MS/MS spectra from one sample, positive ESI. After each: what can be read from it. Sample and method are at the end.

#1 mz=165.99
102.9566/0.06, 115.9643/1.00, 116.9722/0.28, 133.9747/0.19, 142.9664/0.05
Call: Likely inorganic or metal-containing ion. Confidence 0.80. Observed at 395 s.

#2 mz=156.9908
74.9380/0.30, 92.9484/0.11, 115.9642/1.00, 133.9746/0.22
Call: Likely inorganic or metal-containing ion. Confidence 0.80. Observed at 395 s.

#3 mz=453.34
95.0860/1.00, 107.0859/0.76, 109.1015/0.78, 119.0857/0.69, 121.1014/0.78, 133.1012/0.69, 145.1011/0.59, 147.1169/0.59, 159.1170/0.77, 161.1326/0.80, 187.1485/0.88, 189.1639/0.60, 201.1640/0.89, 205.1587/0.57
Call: Fragments with one fitting formula: 161.1326 C12H17+, 159.1170 C12H15+, 145.1011 C11H13+, 119.0857 C9H11+, 109.1015 C8H13+, 107.0859 C8H11+, 95.0860 C7H11+. No formula scored well. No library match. Observed at 396 s.

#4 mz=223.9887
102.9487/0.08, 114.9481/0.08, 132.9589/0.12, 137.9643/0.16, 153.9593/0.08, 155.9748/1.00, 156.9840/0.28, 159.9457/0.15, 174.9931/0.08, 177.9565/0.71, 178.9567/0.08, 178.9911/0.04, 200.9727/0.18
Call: Likely inorganic or metal-containing ion. Confidence 0.80. Observed at 396 s.

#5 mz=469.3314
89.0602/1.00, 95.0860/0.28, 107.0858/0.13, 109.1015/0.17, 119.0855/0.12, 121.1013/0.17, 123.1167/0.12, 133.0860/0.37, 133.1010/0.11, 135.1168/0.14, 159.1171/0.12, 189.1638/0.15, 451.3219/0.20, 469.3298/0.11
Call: Fragments with one fitting formula: 159.1171 C12H15+, 119.0855 C9H11+, 109.1015 C8H13+, 107.0858 C8H11+, 95.0860 C7H11+, 89.0602 C4H9O2+. Commonly read as 89.0602 (polyethylene glycol unit), though other structures fit. No formula scored well. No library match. Observed at 399 s.

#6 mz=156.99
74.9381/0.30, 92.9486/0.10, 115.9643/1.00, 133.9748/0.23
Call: Likely inorganic or metal-containing ion. Confidence 0.80. Observed at 399 s.

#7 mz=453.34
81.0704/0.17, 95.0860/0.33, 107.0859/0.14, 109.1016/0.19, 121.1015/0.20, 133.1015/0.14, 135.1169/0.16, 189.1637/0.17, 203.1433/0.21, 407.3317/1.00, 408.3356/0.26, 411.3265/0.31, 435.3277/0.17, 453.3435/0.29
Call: Fragments with one fitting formula: 109.1016 C8H13+, 107.0859 C8H11+, 95.0860 C7H11+, 81.0704 C6H9+. No formula scored well. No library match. Observed at 400 s.

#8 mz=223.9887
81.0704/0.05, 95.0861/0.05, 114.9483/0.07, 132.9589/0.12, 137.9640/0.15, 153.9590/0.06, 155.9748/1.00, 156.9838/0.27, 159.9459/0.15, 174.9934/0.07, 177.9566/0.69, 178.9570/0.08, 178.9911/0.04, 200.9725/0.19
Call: Likely inorganic or metal-containing ion. Confidence 0.80. Observed at 400 s.

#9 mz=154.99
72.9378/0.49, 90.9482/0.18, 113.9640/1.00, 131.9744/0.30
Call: Likely inorganic or metal-containing ion. Confidence 0.80. Observed at 400 s.

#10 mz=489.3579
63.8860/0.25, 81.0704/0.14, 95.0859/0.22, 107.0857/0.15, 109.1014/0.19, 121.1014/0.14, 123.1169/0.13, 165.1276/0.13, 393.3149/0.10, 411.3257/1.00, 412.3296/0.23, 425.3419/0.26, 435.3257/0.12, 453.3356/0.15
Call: Fragments with one fitting formula: 165.1276 C11H17O+, 109.1014 C8H13+, 107.0857 C8H11+, 95.0859 C7H11+, 81.0704 C6H9+. No formula scored well. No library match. Observed at 401 s.

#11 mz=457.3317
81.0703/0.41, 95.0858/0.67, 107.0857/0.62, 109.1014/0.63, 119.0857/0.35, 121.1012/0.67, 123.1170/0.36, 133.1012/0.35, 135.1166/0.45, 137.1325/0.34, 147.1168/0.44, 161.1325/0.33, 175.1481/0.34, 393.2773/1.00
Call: Fragments with one fitting formula: 161.1325 C12H17+, 137.1325 C10H17+, 119.0857 C9H11+, 109.1014 C8H13+, 107.0857 C8H11+, 95.0858 C7H11+, 81.0703 C6H9+. No formula scored well. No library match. Observed at 401 s.

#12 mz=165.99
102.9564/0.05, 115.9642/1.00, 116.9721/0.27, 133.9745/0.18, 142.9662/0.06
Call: Likely inorganic or metal-containing ion. Confidence 0.80. Observed at 401 s.

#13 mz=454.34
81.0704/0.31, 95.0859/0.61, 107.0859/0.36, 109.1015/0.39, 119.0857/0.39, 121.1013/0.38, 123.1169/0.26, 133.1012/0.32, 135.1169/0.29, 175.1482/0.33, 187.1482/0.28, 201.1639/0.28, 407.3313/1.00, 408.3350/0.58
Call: Ion formula probably C30H45O3+. What was isolated is the M+1 isotope of that ion. Confidence 0.85. Observed at 402 s.

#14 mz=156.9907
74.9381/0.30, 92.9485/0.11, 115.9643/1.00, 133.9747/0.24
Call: Likely inorganic or metal-containing ion. Confidence 0.80. Observed at 403 s.

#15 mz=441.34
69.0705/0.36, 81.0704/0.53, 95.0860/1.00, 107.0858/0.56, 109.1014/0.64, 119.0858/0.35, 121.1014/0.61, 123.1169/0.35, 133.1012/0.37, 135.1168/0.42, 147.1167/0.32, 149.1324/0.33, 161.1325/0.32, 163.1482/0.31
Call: Fragments with one fitting formula: 163.1482 C12H19+, 161.1325 C12H17+, 149.1324 C11H17+, 119.0858 C9H11+, 109.1014 C8H13+, 107.0858 C8H11+, 95.0860 C7H11+, 81.0704 C6H9+, 69.0705 C5H9+. No formula scored well. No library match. Observed at 403 s.

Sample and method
Source: Euphorbiaceae
Acquired on: Q-Exactive Plus
Preparation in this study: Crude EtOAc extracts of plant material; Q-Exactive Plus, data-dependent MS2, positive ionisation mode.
Extract: ethyl acetate
Setting: New Caledonia
Method: Q-Exactive Plus, ddMS2, positive mode
Material: plant crude extract
Data set: New Caledonian Euphorbiaceae part1
Keywords: euphorbiaceae, new-caledonia
MassIVE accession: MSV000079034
